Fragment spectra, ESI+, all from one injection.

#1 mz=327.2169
* (81.0707,43) C6H9+
* (89.0604,29)
* (93.0706,34) C7H9+
* (95.0862,77) C7H11+
* (97.0655,54) C6H9O+
* (98.9848,73)
* (99.0812,33) C6H11O+
* (107.0861,52) C8H11+
* (109.0654,43) C7H9O+
* (109.1018,32) C8H13+
* (111.0810,27) C7H11O+
* (115.0760,35) C6H11O2+
* (119.0860,36) C9H11+
* (121.1017,63) C9H13+
* (123.0809,68) C8H11O+
* (125.0965,40) C8H13O+
* (131.0860,33) C10H11+ (loss of C8H20O5)
* (133.1016,34) C10H13+ (loss of C8H18O5)
* (135.1172,27) C10H15+ (loss of C8H16O5)
* (137.0965,30) C9H13O+ (loss of C9H18O4)
* (149.0965,36) C10H13O+ (loss of C8H18O4)
* (163.1121,31) C11H15O+ (loss of C7H16O4)
* (169.0866,31) C9H13O3+ (loss of C9H18O2)
* (238.0615,65)
* (249.1855,32) C16H25O2+ (loss of C2H6O3)
* (273.1858,75) C18H25O2+ (loss of 3 H2O)
* (291.1605,30)
* (291.1964,100) C18H27O3+ (loss of 2 H2O)
-> C18H31O5+; most likely C18H30O5 as [M+H]+. No structure assigned. It comes off at 12.1 min.

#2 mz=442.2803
* (67.0551,3)
* (71.0500,2)
* (79.0549,3)
* (81.0706,6) C6H9+
* (84.0451,34) C4H6NO+
* (93.0706,5) C7H9+
* (95.0862,6) C7H11+
* (102.0555,17) C4H8NO2+
* (107.0861,5) C8H11+
* (109.1017,4)
* (119.0859,3)
* (121.1016,6) C9H13+
* (130.0502,100) C5H8NO3+
* (133.1014,2)
* (135.1172,6) C10H15+
* (147.1172,2)
* (148.0607,60) C5H10NO4+
* (149.1330,3)
* (159.1170,2)
* (173.1329,3)
* (277.2169,4)
* (353.2483,6)
* (371.2587,3)
-> C23H40NO7+; most likely C23H39NO7 as [M+H]+. No structure assigned. It comes off at 12.1 min.

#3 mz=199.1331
* (69.0707,33) C5H9+ (loss of C6H10O3)
* (81.0706,11) C6H9+ (loss of C5H10O3)
* (83.0863,12) C6H11+ (loss of C5H8O3)
* (93.0705,17) C7H9+ (loss of C4H10O3)
* (95.0497,33) C6H7O+ (loss of C5H12O2)
* (95.0861,17) C7H11+ (loss of C4H8O3)
* (97.0654,19) C6H9O+ (loss of C5H10O2)
* (99.0811,12) C6H11O+ (loss of C5H8O2)
* (107.0860,21) C8H11+ (loss of C3H8O3)
* (109.1017,10) C8H13+ (loss of C3H6O3)
* (111.0809,10) C7H11O+ (loss of C4H8O2)
* (111.1173,20) C8H15+ (loss of C3H4O3)
* (121.1016,26) C9H13+ (loss of C2H6O3)
* (123.0445,18)
* (123.0808,36) C8H11O+ (loss of C3H8O2)
* (135.0808,11) C9H11O+ (loss of C2H8O2)
* (135.1172,25) C10H15+ (loss of CH2O2 + H2O)
* (139.0755,12) C8H11O2+ (loss of C3H8O)
* (139.1118,12) C9H15O+ (loss of C2H4O2)
* (140.0471,100)
* (141.0552,16) C7H9O3+ (loss of C4H10)
* (141.0911,11) C8H13O2+ (loss of C3H6O)
* (153.0915,9) C9H13O2+ (loss of C2H6O)
* (153.1276,21) C10H17O+ (loss of CH2O2)
* (155.0705,25) C8H11O3+ (loss of C3H8)
* (163.0757,8)
* (163.1120,20) C11H15O+ (loss of 2 H2O)
* (181.1225,32) C11H17O2+ (loss of H2O)
-> C11H19O3+; most likely C11H18O3 as [M+H]+. No structure assigned. It comes off at 12.1 min.

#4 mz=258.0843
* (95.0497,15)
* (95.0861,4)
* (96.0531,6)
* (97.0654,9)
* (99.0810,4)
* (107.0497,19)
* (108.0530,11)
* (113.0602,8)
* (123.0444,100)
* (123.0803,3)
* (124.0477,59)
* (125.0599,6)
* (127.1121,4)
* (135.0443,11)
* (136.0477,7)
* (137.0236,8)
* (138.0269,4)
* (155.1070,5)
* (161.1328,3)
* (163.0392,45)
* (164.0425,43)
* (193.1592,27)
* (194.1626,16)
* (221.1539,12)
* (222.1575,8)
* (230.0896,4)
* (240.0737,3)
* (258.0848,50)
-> By mass alone: 113.0602 C6H9O2+, 107.0497 C7H7O+, 97.0654 C6H9O+, 95.0497 C6H7O+. It comes off at 12.0 min.

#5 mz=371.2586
* (73.0476,59)
* (81.0706,19) C6H9+
* (91.0581,74)
* (93.0706,12) C7H9+
* (95.0862,46) C7H11+
* (97.0654,12) C6H9O+
* (101.0602,16) C5H9O2+
* (102.0919,12)
* (107.0860,16) C8H11+
* (109.0652,14) C7H9O+
* (109.1017,17) C8H13+
* (116.0710,14)
* (121.1016,16) C9H13+
* (123.0809,18) C8H11O+
* (133.1016,12) C10H13+
* (137.0963,15) C9H13O+
* (145.1014,14) C11H13+
* (157.1014,16) C12H13+
* (159.1170,14) C12H15+
* (169.0865,13) C9H13O3+
* (197.1330,13) C15H17+ (loss of C9H18O3)
* (211.1487,34) C16H19+ (loss of C8H16O3)
* (253.1954,13) C19H25+ (loss of C5H10O3)
* (285.0103,80)
* (335.2386,39) C24H31O+ (loss of 2 H2O)
* (353.2484,100) C24H33O2+ (loss of H2O)
* (355.0703,25)
* (371.2592,48) C24H35O3+ precursor
-> C24H35O3+; most likely C24H38O5 as [M+H-2H2O]+. No structure assigned. It comes off at 12.1 min.

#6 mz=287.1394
* (69.0707,4) C5H9+
* (70.0660,22) C4H8N+
* (76.0401,4)
* (81.0706,8) C6H9+
* (86.0971,7) C5H12N+
* (93.0705,4) C7H9+ (loss of C9H10N2O3)
* (95.0861,8) C7H11+ (loss of C9H8N2O3)
* (97.0654,5) C6H9O+ (loss of C10H10N2O2)
* (105.0341,3)
* (107.0860,5) C8H11+ (loss of C8H8N2O3)
* (109.1017,5) C8H13+ (loss of C8H6N2O3)
* (111.1173,7) C8H15+ (loss of C8H4N2O3)
* (116.0710,100) C5H10NO2+ (loss of C11H9NO)
* (121.1016,5) C9H13+ (loss of C7H6N2O3)
* (123.0808,3)
* (123.1172,4) C9H15+ (loss of C7H4N2O3)
* (128.1074,4) C7H14NO+ (loss of C9H5NO2)
* (130.0655,78) C9H8N+ (loss of C7H11NO3)
* (133.1016,3)
* (135.1171,5) C10H15+ (loss of C6H4N2O3)
* (149.1327,7)
* (159.1173,3)
* (172.0760,17) C11H10NO+ (loss of C5H9NO2)
* (195.1387,4)
* (233.1540,4)
* (241.0860,16) C15H13O3+ (loss of CH6N2)
* (269.0810,6)
* (287.1392,8) C16H19N2O3+ precursor
-> Tentatively 1-[3-(1H-indol-3-yl)propanoyl]pyrrolidine-2-carboxylic acid, O=C(O)C1CCCN1C(=O)CCc1c[nH]c2ccccc12 (C16H18N2O3, [M+H]+). It comes off at 12.1 min.
Possible structures for C16H18N2O3 [M+H]+ (probability): 1-[3-(1H-indol-3-yl)propanoyl]pyrrolidine-2-carboxylic acid, O=C(O)C1CCCN1C(=O)CCc1c[nH]c2ccccc12: 0.60; none of these: 0.40

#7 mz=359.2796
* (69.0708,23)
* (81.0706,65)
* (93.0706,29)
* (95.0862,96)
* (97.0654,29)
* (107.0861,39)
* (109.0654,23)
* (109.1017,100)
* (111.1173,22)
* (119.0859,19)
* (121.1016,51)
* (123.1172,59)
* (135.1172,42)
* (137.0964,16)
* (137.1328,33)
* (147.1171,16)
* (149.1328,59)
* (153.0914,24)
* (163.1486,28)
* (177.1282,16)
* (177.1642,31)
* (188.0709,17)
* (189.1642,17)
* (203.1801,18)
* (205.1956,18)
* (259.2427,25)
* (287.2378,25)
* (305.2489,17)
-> Losses from the precursor: 3 H2O to 305.2489. By mass alone: 149.1328 C11H17+, 147.1171 C11H15+, 137.1328 C10H17+, 135.1172 C10H15+, 123.1172 C9H15+, 121.1016 C9H13+, 119.0859 C9H11+, 111.1173 C8H15+, 109.1017 C8H13+, 109.0654 C7H9O+, 107.0861 C8H11+, 97.0654 C6H9O+, 95.0862 C7H11+, 93.0706 C7H9+, 81.0706 C6H9+, 69.0708 C5H9+. It comes off at 12.0 min.

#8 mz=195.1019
* (69.0707,9) C5H9+ (loss of C6H6O3)
* (81.0706,18) C6H9+ (loss of C5H6O3)
* (83.0863,8) C6H11+ (loss of C5H4O3)
* (93.0705,17) C7H9+ (loss of C4H6O3)
* (95.0498,5) C6H7O+ (loss of C5H8O2)
* (95.0862,27) C7H11+ (loss of C4H4O3)
* (99.0810,25) C6H11O+ (loss of C5H4O2)
* (107.0861,29) C8H11+ (loss of C3H4O3)
* (109.1016,8) C8H13+ (loss of C3H2O3)
* (111.0809,16) C7H11O+ (loss of C4H4O2)
* (121.1016,45) C9H13+ (loss of C2H2O3)
* (125.0965,16) C8H13O+ (loss of C3H2O2)
* (135.0807,7) C9H11O+ (loss of C2H4O2)
* (135.1171,27)
* (137.0964,7) C9H13O+ (loss of C2H2O2)
* (137.1328,13)
* (145.0287,28)
* (149.0601,13) C9H9O2+ (loss of C2H6O)
* (149.0964,18) C10H13O+ (loss of CH2O2)
* (149.1329,11)
* (153.0914,8) C9H13O2+ (loss of C2H2O)
* (163.0392,6)
* (165.0550,51) C9H9O3+ (loss of C2H6)
* (177.0550,75)
* (177.0914,10) C11H13O2+ (loss of H2O)
* (177.1299,8)
* (177.1641,100)
* (195.1003,9) C11H15O3+ precursor
-> Composition C11H15O3+; not identified further. It comes off at 12.1 min.
Possible structures for C11H14O3 [M+H]+ (probability): 5-propyl-3a,4,7,7a-tetrahydro-2-benzofuran-1,3-dione, CCCC1=CCC2C(=O)OC(=O)C2C1: 0.04; CCC1=CC(C)C2C(=O)OC(=O)C2C1: 0.03; 5-propan-2-yl-3a,4,7,7a-tetrahydro-2-benzofuran-1,3-dione, CC(C)C1=CCC2C(=O)OC(=O)C2C1: 0.03; none of these: 0.90

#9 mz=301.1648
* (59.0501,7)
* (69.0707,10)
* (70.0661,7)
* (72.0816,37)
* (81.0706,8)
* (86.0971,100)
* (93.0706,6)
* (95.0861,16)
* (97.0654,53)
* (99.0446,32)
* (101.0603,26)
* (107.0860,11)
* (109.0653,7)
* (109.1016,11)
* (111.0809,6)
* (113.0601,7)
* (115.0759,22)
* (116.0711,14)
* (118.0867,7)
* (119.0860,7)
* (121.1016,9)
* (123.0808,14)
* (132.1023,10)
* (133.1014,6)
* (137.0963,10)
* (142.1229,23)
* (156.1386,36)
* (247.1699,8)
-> By mass alone: 133.1014 C10H13+, 121.1016 C9H13+, 119.0860 C9H11+, 118.0867 C5H12NO2+, 116.0711 C5H10NO2+, 115.0759 C6H11O2+, 113.0601 C6H9O2+, 111.0809 C7H11O+, 109.1016 C8H13+, 109.0653 C7H9O+, 107.0860 C8H11+, 101.0603 C5H9O2+, 99.0446 C5H7O2+, 97.0654 C6H9O+, 95.0861 C7H11+, 93.0706 C7H9+, 86.0971 C5H12N+, 81.0706 C6H9+, 72.0816 C4H10N+, 70.0661 C4H8N+, 69.0707 C5H9+, 59.0501 C3H7O+. It comes off at 12.1 min.

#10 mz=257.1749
* (95.0498,9) C6H7O+ (loss of C8H18O3)
* (97.0654,2)
* (107.0496,16) C7H7O+ (loss of C7H18O3)
* (123.0444,100) C7H7O2+ (loss of C7H18O2)
* (123.0801,3)
* (124.0477,3)
* (135.0443,9) C8H7O2+ (loss of C6H18O2)
* (137.0236,10)
* (147.0443,2)
* (163.0392,59)
* (164.0426,3)
* (193.1592,7) C13H21O+ (loss of CH2O2 + H2O)
* (221.1539,6) C14H21O2+ (loss of 2 H2O)
* (229.0861,3)
* (239.1642,2)
-> Best ion formula, uncertain: C14H25O4+. It comes off at 12.1 min.

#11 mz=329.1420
* (81.0707,19) C6H9+
* (93.0705,16) C7H9+
* (95.0862,21) C7H11+
* (97.0655,27) C6H9O+
* (98.9848,28)
* (107.0861,15) C8H11+
* (109.0654,13) C7H9O+
* (109.1018,14) C8H13+
* (121.1016,16) C9H13+
* (123.0809,15) C8H11O+
* (127.0759,17) C7H11O2+
* (133.1017,14) C10H13+ (loss of C6H12O5S)
* (135.1173,11) C10H15+ (loss of C6H10O5S)
* (137.0601,31) C8H9O2+ (loss of C8H16O3S)
* (149.0602,33) C9H9O2+ (loss of C7H16O3S)
* (179.1072,12) C11H15O2+ (loss of C5H10O3S)
* (185.0636,65) C9H13O2S+ (loss of C7H12O3)
* (189.1277,13) C13H17O+ (loss of C3H8O4S)
* (197.0637,100) C10H13O2S+ (loss of C6H12O3)
* (203.1075,13) C13H15O2+ (loss of C3H10O3S)
* (217.1228,71) C14H17O2+ (loss of C2H8O3S)
* (235.1336,13) C14H19O3+ (loss of C2H6O2S)
* (245.1178,62) C15H17O3+ (loss of CH8O2S)
* (263.1284,60) C15H19O4+ (loss of CH6OS)
* (275.2013,19)
* (283.1371,18) C15H23O3S+ (loss of CH2O2)
* (311.1322,12) C16H23O4S+ (loss of H2O)
* (329.1431,16) C16H25O5S+ precursor
-> C16H25O5S+; most likely C16H24O5S as [M+H]+. No structure assigned. It comes off at 12.0 min.

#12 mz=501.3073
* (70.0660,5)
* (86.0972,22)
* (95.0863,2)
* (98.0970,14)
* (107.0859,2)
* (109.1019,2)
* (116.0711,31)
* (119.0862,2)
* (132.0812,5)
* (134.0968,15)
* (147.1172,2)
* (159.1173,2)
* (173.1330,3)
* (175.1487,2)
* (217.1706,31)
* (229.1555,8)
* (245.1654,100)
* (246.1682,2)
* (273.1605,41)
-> Ranked ion formulas (unconfirmed): C27H41N4O5+ (score 0.16, explains 98%). By mass alone: 134.0968 C9H12N+, 116.0711 C5H10NO2+, 98.0970 C6H12N+, 86.0972 C5H12N+, 70.0660 C4H8N+. It comes off at 12.0 min.

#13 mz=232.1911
* (57.0708,7) C4H9+ (piece *CCCC)
* (70.0660,8) C4H8N+ (loss of C8H18O3)
* (88.0763,62) C4H10NO+ (loss of C8H16O2)
* (99.0446,2)
* (106.0867,100) C4H12NO2+ (piece *N(CCO)CCO)
* (127.1121,3)
* (144.0447,2)
* (171.1382,30) C10H19O2+ (loss of C2H7NO)
* (214.1807,4)
* (232.1911,5) C12H26NO3+ precursor
-> [M+H]+ of C12H25NO3, probably N,N-bis(2-hydroxyethyl)octanamide, CCCCCCCC(=O)N(CCO)CCO. It comes off at 12.2 min.
Possible structures for C12H25NO3 [M+H]+ (probability): N,N-bis(2-hydroxyethyl)octanamide, CCCCCCCC(=O)N(CCO)CCO: 0.78; none of these: 0.22

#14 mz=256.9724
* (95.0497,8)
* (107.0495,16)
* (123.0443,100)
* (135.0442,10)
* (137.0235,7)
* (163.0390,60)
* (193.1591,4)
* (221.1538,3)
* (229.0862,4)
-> Unassigned. It comes off at 12.0 min.

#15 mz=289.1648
* (55.0552,3)
* (67.0552,4)
* (69.0708,7) C5H9+
* (71.0500,17) C4H7O+
* (79.0550,6) C6H7+
* (81.0707,8) C6H9+
* (83.0863,5) C6H11+
* (86.0973,6)
* (93.0705,10) C7H9+ (loss of C7H16O6)
* (95.0498,5) C6H7O+ (loss of C8H18O5)
* (95.0862,21) C7H11+ (loss of C7H14O6)
* (97.0654,100) C6H9O+ (loss of C8H16O5)
* (99.0811,6) C6H11O+ (loss of C8H14O5)
* (101.0603,4) C5H9O2+ (loss of C9H16O4)
* (107.0861,7) C8H11+ (loss of C6H14O6)
* (109.1018,14) C8H13+ (loss of C6H12O6)
* (111.0810,11) C7H11O+ (loss of C7H14O5)
* (114.0377,5)
* (115.0759,7) C6H11O2+ (loss of C8H14O4)
* (119.0859,4)
* (121.1017,8) C9H13+ (loss of C5H12O6)
* (123.0809,10) C8H11O+ (loss of C6H14O5)
* (133.1016,4) C10H13+ (loss of C4H12O6)
* (135.1172,6) C10H15+ (loss of C4H10O6)
* (137.0966,9) C9H13O+ (loss of C5H12O5)
* (147.1174,6) C11H15+ (loss of C3H10O6)
* (155.1070,46) C9H15O2+ (loss of C5H10O4)
* (243.1169,4)
-> Best ion formula, uncertain: C14H25O6+. It comes off at 12.0 min.

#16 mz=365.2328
* (72.0817,11)
* (81.0707,26) C6H9+
* (93.0705,12) C7H9+
* (95.0862,13) C7H11+
* (97.0654,15) C6H9O+
* (105.0704,13) C8H9+
* (107.0862,13) C8H11+
* (116.0711,37)
* (119.0861,13) C9H11+
* (121.1017,13) C9H13+
* (131.0859,11) C10H11+
* (133.1016,17) C10H13+
* (135.1173,10) C10H15+
* (145.1016,19) C11H13+
* (147.1171,19) C11H15+
* (151.0758,23) C9H11O2+
* (159.1172,49) C12H15+
* (161.1328,18) C12H17+
* (173.1328,19) C13H17+ (loss of C8H16O5)
* (179.0823,11)
* (222.1242,86)
* (251.1799,14) C19H23+ (loss of C2H10O5)
* (253.1956,18) C19H25+ (loss of C2H8O5)
* (265.1954,22) C20H25+ (loss of CH8O5)
* (283.2064,22) C20H27O+ (loss of CH6O4)
* (293.1865,10)
* (311.2012,59) C21H27O2+ (loss of 3 H2O)
* (329.2120,100) C21H29O3+ (loss of 2 H2O)
-> C21H33O5+; most likely C21H32O5 as [M+H]+. No structure assigned. Likely class: Steroids and steroid derivatives. It comes off at 12.0 min.
Possible structures for C21H32O5 [M+H]+ (probability): 3a,11b,21-Trihydroxy-20-oxo-5b-pregnan-18-al, CC12CCC(O)CC1CCC1C2C(O)CC2(C=O)C(C(=O)CO)CCC12: 0.11; Tetrahydrocortisone, CC12CCC(O)CC1CCC1C2C(=O)CC2(C)C1CCC2(O)C(=O)CO: 0.04; none of these: 0.85

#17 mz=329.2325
* (67.0551,32) C5H7+
* (69.0707,19) C5H9+
* (71.0500,29) C4H7O+
* (79.0550,27) C6H7+
* (81.0707,43) C6H9+
* (91.0549,27) C7H7+
* (93.0705,54) C7H9+
* (95.0862,43) C7H11+
* (97.0654,37) C6H9O+
* (97.1017,20) C7H13+
* (98.9848,31)
* (105.0341,100) C7H5O+
* (105.0704,26) C8H9+
* (107.0861,39) C8H11+
* (109.1017,31) C8H13+
* (111.0810,19) C7H11O+
* (119.0860,33) C9H11+
* (121.1016,46) C9H13+
* (123.0809,29) C8H11O+
* (125.0965,21) C8H13O+
* (131.0859,23) C10H11+ (loss of C8H22O5)
* (133.1016,33) C10H13+ (loss of C8H20O5)
* (135.1172,17) C10H15+ (loss of C8H18O5)
* (139.1120,28) C9H15O+ (loss of C9H18O4)
* (147.1172,22) C11H15+ (loss of C7H18O5)
* (269.0273,78)
* (275.2013,38) C18H27O2+ (loss of 3 H2O)
* (301.0536,36)
-> C18H33O5+; most likely C18H32O5 as [M+H]+. No structure assigned. It comes off at 12.1 min.

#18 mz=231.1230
* (67.0551,17) C5H7+ (loss of C6H12O5)
* (69.0707,13) C5H9+ (loss of C6H10O5)
* (71.0864,16) C5H11+ (loss of C6H8O5)
* (79.0550,18) C6H7+ (loss of C5H12O5)
* (81.0706,24) C6H9+ (loss of C5H10O5)
* (83.0499,7) C5H7O+ (loss of C6H12O4)
* (83.0862,9) C6H11+ (loss of C5H8O5)
* (85.1019,13) C6H13+ (loss of C5H6O5)
* (93.0705,42) C7H9+ (loss of C4H10O5)
* (95.0862,22) C7H11+ (loss of C4H8O5)
* (97.0654,18) C6H9O+ (loss of C5H10O4)
* (99.0811,28) C6H11O+ (loss of C5H8O4)
* (107.0861,29) C8H11+ (loss of C3H8O5)
* (109.1017,34) C8H13+ (loss of C3H6O5)
* (111.0446,11) C6H7O2+ (loss of C5H12O3)
* (111.0809,10) C7H11O+ (loss of C4H8O4)
* (113.0965,22) C7H13O+ (loss of C4H6O4)
* (121.1016,18) C9H13+ (loss of C2H6O5)
* (133.1015,6) C10H13+ (loss of CH6O5)
* (135.1172,18) C10H15+ (loss of CH4O5)
* (137.0964,26) C9H13O+ (loss of C2H6O4)
* (149.1328,100)
* (155.0712,7) C8H11O3+ (loss of C3H8O2)
* (155.1069,72) C9H15O2+ (loss of C2H4O3)
* (167.1434,15)
* (177.1279,12)
* (195.1387,7)
* (213.1286,14)
-> Best ion formula, uncertain: C11H19O5+. It comes off at 12.0 min.

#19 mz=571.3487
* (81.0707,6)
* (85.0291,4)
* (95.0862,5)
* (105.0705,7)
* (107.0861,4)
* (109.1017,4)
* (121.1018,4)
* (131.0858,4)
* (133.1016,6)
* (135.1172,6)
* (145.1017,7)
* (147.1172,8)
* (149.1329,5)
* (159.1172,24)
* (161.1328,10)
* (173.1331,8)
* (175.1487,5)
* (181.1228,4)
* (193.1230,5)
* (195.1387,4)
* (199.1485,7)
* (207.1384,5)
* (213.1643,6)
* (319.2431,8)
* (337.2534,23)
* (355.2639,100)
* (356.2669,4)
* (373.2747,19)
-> C30H51O10+; most likely C30H50O10 as [M+H]+. No structure assigned. Much of the strong signal is not assigned to this ion. It comes off at 12.0 min.

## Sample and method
Species: Mus musculus
Mass spectrometer: Q-Exactive
Study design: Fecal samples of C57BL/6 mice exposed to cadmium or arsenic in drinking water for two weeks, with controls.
Time: 2 weeks exposure
Medium: drinking water
Strain: C57BL/6
Method: nanoLC Q-Exactive positive DDA
Material: feces
Project: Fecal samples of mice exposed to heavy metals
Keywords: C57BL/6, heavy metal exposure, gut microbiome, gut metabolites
